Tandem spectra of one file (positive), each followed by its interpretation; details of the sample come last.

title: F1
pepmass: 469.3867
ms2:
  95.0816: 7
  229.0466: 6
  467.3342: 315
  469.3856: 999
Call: The ion is C26H54NaO5+. This ion alone may not settle the call. tR 7.8 min.

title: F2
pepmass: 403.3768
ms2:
  83.0850: 21
  85.0988: 138
  89.0583: 999
  90.0624: 44
  91.0748: 32
  97.0984: 22
  98.9844: 20
  99.1178: 25
  107.0683: 71
  113.1308: 32
  117.0657: 16
  121.1002: 52  # C9H13+
  123.0401: 23
  123.1156: 49  # C9H15+
  127.1467: 34
  133.0843: 273
  135.1161: 17
  136.0718: 17
  139.1447: 17
  145.0962: 19
  151.0952: 773  # C6H15O4+
  155.1818: 43
  163.0598: 17
  169.1906: 22
  177.1149: 22
  192.0951: 19
  234.1297: 23
  248.1816: 27
  255.2378: 19
  263.1448: 18
  311.2423: 25
  311.2895: 51
  354.3292: 20
  401.2805: 24
  401.3275: 21
  403.3796: 28  # C24H51O4+ precursor
Call: Ion C24H51O4+, likely [M+H]+ of C24H50O4; structure open. Likely class: Organooxygen compounds. A better scan would help confirm this. Estimated probability 0.92. tR 7.9 min.
Structure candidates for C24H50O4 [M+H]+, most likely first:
- 2-[2-(2-octadecoxyethoxy)ethoxy]ethanol, CCCCCCCCCCCCCCCCCCOCCOCCOCCO: 0.45
- other: 0.55

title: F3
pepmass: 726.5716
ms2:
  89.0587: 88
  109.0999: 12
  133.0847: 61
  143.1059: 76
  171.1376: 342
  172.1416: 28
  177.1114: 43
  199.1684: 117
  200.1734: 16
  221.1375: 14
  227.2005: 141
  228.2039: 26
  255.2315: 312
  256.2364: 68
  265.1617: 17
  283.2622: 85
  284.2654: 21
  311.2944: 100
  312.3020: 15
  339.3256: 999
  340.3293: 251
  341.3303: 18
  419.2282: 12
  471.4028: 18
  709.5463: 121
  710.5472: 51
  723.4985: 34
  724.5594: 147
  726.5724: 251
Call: Fragments with one fitting formula: 143.1059 C8H15O2+, 133.0847 C6H13O3+, 89.0587 C4H9O2+. tR 7.9 min.

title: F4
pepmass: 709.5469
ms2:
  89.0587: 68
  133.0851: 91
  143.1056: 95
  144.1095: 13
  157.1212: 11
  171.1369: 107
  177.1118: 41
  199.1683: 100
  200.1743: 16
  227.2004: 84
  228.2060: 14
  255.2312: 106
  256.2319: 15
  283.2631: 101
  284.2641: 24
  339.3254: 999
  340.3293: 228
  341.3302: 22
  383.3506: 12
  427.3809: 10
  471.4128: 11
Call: Fragments with one fitting formula: 171.1369 C10H19O2+, 143.1056 C8H15O2+, 133.0851 C6H13O3+, 89.0587 C4H9O2+. tR 7.9 min.

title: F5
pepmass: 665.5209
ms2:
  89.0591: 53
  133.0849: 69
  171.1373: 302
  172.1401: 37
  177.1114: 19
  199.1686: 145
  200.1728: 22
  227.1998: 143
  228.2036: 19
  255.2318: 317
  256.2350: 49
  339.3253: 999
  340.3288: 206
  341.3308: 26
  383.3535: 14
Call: Ion formula probably C36H73O10+. tR 7.9 min.

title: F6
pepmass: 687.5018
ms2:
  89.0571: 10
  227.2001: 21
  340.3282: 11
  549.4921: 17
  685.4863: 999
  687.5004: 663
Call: Ion formula probably C36H72NaO10+. This ion alone may not settle the call. tR 7.9 min.

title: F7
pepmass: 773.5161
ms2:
  87.0459: 8
  89.0584: 6
  95.0848: 7
  116.9607: 6
  117.0927: 7
  125.0002: 8
  131.0895: 6
  133.0840: 6
  167.1459: 6
  171.1372: 335  # C10H19O2+
  172.1479: 10
  175.1281: 9
  184.0746: 13
  199.1664: 20
  215.1629: 7
  227.1612: 7
  227.1995: 465  # C14H27O2+
  228.2029: 7
  229.1790: 6
  255.2307: 33  # C16H31O2+
  283.2619: 375  # C18H35O2+
  284.2643: 11
  309.2803: 11
  311.2882: 19
  312.2957: 7
  479.6705: 6
  613.3895: 7
  736.4542: 6
  744.7567: 6
  769.5382: 5
  769.5787: 7
  770.5854: 12
  771.5201: 54
  773.5168: 999  # C40H78KO11+ precursor
Call: Ion formula probably C40H78KO11+. This ion alone may not settle the call. Estimated probability 0.62. tR 8.3 min.

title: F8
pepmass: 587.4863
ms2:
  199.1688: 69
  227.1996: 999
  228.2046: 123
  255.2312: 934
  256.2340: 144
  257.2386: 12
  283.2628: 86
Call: Ion formula probably C34H67O7+. tR 9.0 min.

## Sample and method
Source: Homo sapiens
Acquired on: maXis
Study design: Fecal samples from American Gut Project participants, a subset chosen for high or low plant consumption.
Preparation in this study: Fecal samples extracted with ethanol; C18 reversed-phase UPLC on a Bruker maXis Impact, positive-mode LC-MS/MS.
Sample: extract: ethanol; material: feces; method: C18 RP-UPLC, Bruker maXis Impact, positive mode
Data set: AGP high/low plant consumption subset
Tags: fecal, human
Repository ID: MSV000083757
